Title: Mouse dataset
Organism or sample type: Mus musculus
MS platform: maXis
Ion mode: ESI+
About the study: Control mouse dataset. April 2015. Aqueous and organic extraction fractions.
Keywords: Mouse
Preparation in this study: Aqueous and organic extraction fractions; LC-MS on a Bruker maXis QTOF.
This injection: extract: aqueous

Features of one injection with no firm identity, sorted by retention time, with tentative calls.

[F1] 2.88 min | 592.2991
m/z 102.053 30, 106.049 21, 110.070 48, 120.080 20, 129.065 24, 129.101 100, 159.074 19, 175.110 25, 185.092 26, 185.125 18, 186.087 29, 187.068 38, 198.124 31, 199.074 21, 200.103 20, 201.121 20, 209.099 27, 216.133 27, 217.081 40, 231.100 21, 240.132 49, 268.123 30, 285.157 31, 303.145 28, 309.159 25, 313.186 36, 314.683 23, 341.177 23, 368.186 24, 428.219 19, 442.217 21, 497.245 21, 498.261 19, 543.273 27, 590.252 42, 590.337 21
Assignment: Low-mass fragments fit 120.080 C8H10N+, 106.049 C3H8NO3+. Often a marker: 120.080 (phenylalanine immonium); isomers are possible. Formula: undetermined. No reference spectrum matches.

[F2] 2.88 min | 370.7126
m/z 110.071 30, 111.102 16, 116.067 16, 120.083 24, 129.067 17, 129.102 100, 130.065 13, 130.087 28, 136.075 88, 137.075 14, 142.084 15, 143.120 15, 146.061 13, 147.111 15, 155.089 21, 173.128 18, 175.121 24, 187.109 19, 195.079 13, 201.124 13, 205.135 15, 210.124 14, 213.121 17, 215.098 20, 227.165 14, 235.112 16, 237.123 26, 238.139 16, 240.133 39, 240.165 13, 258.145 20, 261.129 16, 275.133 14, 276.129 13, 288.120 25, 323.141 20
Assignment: Low-mass fragments fit 130.065 C9H8N+. Formula: undetermined. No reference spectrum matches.

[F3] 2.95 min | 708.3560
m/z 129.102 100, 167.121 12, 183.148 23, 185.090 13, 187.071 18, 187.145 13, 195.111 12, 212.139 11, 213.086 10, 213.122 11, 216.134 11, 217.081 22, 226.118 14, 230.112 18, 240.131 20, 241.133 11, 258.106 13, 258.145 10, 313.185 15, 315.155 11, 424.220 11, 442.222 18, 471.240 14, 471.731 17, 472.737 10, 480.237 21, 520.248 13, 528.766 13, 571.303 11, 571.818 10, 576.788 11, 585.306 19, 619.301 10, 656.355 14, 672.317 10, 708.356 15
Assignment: Formula: undetermined. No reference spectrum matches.

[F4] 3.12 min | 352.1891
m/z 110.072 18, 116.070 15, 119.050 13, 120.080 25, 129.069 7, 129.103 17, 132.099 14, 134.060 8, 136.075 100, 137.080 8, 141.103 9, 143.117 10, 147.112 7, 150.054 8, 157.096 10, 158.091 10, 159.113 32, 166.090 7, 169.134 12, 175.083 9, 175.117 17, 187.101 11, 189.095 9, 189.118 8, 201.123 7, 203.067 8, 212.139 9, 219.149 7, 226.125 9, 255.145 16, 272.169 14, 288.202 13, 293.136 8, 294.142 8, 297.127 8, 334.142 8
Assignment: Low-mass fragments fit 141.103 C7H13N2O+, 129.069 C10H9+, 120.080 C8H10N+, 116.070 C5H10NO2+. Often a marker: 120.080 (phenylalanine immonium); isomers are possible. Formula: undetermined. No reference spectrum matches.

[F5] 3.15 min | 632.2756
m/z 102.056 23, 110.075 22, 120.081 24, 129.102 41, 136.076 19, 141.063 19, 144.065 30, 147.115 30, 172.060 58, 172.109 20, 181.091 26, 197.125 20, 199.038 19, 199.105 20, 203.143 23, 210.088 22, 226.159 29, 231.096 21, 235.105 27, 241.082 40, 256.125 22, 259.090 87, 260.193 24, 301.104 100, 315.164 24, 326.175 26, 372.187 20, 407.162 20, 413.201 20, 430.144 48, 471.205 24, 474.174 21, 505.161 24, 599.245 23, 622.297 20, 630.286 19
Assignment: Low-mass fragments fit 144.065 C6H10NO3+, 136.076 C8H10NO+, 120.081 C8H10N+, 102.056 C4H8NO2+. Often a marker: 136.076 (tyrosine immonium), 120.081 (phenylalanine immonium); isomers are possible. Formula: undetermined. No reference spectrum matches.

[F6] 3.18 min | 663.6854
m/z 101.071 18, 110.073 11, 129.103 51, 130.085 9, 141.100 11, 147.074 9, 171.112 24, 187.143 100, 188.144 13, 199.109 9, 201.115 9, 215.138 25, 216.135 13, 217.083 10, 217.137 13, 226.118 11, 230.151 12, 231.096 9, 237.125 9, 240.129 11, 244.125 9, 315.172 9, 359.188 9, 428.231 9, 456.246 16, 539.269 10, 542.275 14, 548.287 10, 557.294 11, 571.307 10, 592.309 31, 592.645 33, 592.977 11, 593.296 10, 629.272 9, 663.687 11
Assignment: Low-mass fragments fit 101.071 C4H9N2O+. Formula: undetermined. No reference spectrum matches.

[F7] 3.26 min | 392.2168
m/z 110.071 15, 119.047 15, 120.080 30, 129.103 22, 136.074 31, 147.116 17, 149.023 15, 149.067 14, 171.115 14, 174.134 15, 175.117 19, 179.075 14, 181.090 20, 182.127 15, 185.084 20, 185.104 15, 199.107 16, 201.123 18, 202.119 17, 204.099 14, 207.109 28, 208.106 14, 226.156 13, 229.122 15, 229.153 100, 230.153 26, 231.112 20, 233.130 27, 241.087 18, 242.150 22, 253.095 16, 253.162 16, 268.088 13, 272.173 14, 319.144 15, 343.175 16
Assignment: Ion C20H30N3O5+, likely [M+H]+ of C20H29N3O5; structure open. A better scan would help confirm this.
Structure candidates for C20H29N3O5 [M+H]+, most likely first: Tyr-Pro-Ile, CCC(C)C(NC(=O)C1CCCN1C(=O)C(N)Cc1ccc(O)cc1)C(=O)O, p=0.28; Tyr-Pro-Leu, CC(C)CC(NC(=O)C1CCCN1C(=O)C(N)Cc1ccc(O)cc1)C(=O)O, p=0.11; other, p=0.61
Annotated peaks: 110.071 = C5H8N3+; 119.047 = C6H5N3+•; 120.080 = C8H10N+; 147.116 = C11H15+; 149.023 = C8H5O3+; 182.127 = C9H16N3O+; 185.084 = C12H11NO+•; 199.107 = C9H15N2O3+; 201.123 = C9H17N2O3+; 208.106 = C10H14N3O2+; 229.122 = C15H17O2+; 229.153 = C11H21N2O3+; 230.153 = C15H20NO+; 231.112 = C13H15N2O2+; 233.130 = C18H17+; 253.095 = C12H15NO5+•

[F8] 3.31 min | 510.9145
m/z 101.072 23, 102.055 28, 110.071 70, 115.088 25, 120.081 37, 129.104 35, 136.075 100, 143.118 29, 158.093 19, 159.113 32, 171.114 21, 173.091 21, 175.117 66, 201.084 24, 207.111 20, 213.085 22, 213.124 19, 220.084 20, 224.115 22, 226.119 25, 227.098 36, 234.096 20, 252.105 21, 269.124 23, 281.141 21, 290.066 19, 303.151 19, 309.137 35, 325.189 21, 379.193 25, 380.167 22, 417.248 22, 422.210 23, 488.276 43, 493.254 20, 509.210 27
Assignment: Low-mass fragments fit 120.081 C8H10N+, 102.055 C4H8NO2+. Often a marker: 120.081 (phenylalanine immonium); isomers are possible. Formula: undetermined. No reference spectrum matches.

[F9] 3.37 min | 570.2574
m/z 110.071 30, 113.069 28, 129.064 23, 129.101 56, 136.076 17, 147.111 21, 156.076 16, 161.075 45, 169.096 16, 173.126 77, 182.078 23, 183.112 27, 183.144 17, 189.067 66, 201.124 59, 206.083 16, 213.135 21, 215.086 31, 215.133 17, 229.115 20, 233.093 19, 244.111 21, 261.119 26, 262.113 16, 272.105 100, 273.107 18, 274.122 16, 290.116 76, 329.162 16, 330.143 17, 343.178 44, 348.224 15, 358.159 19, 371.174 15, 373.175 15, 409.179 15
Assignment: Low-mass fragments fit 136.076 C8H10NO+. Often a marker: 136.076 (tyrosine immonium); isomers are possible. Formula: undetermined. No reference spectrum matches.

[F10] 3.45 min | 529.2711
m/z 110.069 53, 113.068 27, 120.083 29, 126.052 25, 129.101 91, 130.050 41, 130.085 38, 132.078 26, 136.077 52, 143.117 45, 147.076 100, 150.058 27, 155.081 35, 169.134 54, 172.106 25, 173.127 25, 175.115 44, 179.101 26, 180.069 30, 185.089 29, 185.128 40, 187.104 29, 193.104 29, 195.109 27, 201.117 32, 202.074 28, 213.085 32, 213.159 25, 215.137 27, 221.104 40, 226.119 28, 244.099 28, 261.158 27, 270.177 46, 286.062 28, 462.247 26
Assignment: Low-mass fragments fit 169.134 C9H17N2O+, 130.050 C5H8NO3+. Formula: undetermined. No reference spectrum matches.

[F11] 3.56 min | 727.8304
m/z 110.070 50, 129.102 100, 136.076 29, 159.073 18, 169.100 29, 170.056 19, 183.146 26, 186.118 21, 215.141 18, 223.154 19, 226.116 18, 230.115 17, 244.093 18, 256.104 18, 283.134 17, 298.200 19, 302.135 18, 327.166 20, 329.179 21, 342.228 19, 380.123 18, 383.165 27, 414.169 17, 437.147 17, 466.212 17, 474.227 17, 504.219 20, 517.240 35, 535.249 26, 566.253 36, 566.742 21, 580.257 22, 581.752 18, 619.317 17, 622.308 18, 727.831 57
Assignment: Low-mass fragments fit 169.100 C13H13+, 136.076 C8H10NO+. Often a marker: 136.076 (tyrosine immonium); isomers are possible. Formula: undetermined. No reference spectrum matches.

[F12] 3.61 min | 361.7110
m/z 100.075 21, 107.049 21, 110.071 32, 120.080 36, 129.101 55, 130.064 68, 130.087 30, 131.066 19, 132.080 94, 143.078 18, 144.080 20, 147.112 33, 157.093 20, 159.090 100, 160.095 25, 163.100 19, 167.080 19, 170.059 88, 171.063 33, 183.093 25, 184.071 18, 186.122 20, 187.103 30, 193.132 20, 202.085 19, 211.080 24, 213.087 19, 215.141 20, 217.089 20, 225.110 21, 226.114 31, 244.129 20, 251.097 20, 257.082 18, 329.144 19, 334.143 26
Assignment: Low-mass fragments fit 144.080 C10H10N+, 132.080 C9H10N+, 130.087 C6H12NO2+, 130.064 C9H8N+, 120.080 C8H10N+. Often a marker: 130.064 (indole methylene), 120.080 (phenylalanine immonium); isomers are possible. Formula: undetermined. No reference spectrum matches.

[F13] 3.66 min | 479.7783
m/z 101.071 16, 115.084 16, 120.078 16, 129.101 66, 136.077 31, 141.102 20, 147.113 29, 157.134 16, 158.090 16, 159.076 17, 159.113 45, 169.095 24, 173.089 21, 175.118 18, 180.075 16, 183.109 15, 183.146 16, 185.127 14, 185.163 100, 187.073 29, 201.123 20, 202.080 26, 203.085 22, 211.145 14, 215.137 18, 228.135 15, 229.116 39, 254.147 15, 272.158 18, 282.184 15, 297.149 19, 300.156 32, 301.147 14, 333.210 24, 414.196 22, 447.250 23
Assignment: Low-mass fragments fit 159.076 C6H11N2O3+, 157.134 C8H17N2O+, 141.102 C7H13N2O+, 101.071 C4H9N2O+. Formula: undetermined. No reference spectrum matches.

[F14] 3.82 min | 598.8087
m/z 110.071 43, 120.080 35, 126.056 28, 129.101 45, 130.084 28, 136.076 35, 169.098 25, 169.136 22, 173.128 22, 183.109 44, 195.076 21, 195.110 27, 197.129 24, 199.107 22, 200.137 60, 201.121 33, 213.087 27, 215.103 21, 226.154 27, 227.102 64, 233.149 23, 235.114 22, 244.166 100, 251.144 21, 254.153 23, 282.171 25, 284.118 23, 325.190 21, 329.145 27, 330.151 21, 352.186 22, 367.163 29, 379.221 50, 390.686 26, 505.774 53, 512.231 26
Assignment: Low-mass fragments fit 136.076 C8H10NO+, 126.056 C6H8NO2+, 120.080 C8H10N+. Often a marker: 136.076 (tyrosine immonium), 120.080 (phenylalanine immonium); isomers are possible. Formula: undetermined. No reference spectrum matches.

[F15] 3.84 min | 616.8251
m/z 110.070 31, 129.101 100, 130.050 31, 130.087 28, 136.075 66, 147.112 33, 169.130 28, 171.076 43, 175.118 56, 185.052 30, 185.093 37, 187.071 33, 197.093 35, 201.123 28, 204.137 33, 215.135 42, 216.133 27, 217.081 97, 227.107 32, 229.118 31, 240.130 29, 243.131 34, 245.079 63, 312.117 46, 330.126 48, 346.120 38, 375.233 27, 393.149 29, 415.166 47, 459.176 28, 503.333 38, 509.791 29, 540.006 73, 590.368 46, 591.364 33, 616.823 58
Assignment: Low-mass fragments fit 147.112 C6H15N2O2+, 130.050 C5H8NO3+, 110.070 C5H8N3+. Often a marker: 110.070 (histidine immonium); isomers are possible. Formula: undetermined. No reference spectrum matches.

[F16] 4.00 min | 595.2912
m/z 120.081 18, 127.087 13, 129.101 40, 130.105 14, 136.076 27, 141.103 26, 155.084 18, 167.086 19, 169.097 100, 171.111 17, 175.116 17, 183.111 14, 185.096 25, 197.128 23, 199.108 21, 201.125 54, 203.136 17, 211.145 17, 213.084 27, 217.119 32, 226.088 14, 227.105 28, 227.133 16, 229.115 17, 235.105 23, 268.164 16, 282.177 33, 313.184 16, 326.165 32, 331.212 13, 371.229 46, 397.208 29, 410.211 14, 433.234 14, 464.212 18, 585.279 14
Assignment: Low-mass fragments fit 136.076 C8H10NO+, 127.087 C6H11N2O+, 120.081 C8H10N+. Often a marker: 136.076 (tyrosine immonium), 120.081 (phenylalanine immonium); isomers are possible. Formula: undetermined. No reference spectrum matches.
